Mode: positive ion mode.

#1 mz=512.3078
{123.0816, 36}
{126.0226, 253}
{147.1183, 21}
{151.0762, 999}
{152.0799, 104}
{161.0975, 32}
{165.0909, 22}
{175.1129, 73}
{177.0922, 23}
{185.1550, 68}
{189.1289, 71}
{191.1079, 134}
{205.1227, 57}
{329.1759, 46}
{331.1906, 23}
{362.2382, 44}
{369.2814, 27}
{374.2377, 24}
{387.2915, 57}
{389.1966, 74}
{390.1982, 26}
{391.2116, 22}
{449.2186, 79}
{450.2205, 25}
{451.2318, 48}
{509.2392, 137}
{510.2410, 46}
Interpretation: C27H46NO6S+; most likely C27H45NO6S as [M+H]+. No structure assigned. Confidence 0.81. Observed at 6.5 min.
Annotated peaks: 126.0226: C2H8NO3S+ | 151.0762: C9H11O2+ | 175.1129: C12H15O+ | 185.1550: C11H21O2+ | 189.1289: C13H17O+ | 191.1079: C12H15O2+ | 205.1227: C13H17O2+
Structure candidates for C27H45NO6S [M+H]+, most likely first: Cc1c(O)cc2c(c1C)OC(C)(CCCC(C)CCCC(C)CCC(=O)NCCS(=O)(=O)O)CC2 (in silico) 17% | not listed 83%

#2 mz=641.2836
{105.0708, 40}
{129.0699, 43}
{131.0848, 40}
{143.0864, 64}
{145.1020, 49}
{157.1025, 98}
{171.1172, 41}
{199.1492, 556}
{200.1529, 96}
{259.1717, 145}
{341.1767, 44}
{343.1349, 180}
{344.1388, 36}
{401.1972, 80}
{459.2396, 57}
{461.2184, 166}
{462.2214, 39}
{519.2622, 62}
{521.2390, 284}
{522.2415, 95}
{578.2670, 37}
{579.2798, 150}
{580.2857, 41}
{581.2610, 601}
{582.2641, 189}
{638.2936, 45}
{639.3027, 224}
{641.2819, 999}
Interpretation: Precursor loses C2H4O2 to 581.2610, C6H12O6 to 461.2184. By mass alone: 157.1025 C12H13+, 105.0708 C8H9+. Observed at 6.4 min.

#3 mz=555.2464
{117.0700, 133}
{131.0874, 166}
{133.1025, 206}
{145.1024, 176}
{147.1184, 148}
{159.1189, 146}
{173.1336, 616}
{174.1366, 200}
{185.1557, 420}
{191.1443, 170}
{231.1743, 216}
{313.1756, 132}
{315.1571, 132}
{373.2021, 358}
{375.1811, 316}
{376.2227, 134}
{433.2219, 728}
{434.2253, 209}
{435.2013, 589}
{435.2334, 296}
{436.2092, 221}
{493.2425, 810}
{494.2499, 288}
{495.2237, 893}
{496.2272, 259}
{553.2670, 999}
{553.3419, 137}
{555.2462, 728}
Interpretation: Tentative composition C27H39O12+. Confidence 0.52. Observed at 6.4 min.
Annotated peaks: 117.0700: C9H9+ | 131.0874: C10H11+ | 133.1025: C10H13+ | 145.1024: C11H13+ | 147.1184: C11H15+ | 159.1189: C12H15+ | 173.1336: C13H17+ | 185.1557: C11H21O2+ | 191.1443: C13H19O+ | 231.1743: C16H23O+ | 373.2021: C22H29O5+ | 375.1811: C21H27O6+ | 433.2219: C24H33O7+ | 435.2013: C23H31O8+ | 493.2425: C26H37O9+ | 495.2237: C25H35O10+ | 555.2462: precursor

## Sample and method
Organism or sample type: Homo sapiens
Instrument: maXis
Preparation in this study: C18 reversed-phase UPLC coupled to Bruker Daltonics maXis Impact QTOF mass spectrometer.
Study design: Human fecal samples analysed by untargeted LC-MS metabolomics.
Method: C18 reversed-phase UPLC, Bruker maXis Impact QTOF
Material: feces
Dataset: ONR - Human- QTOF
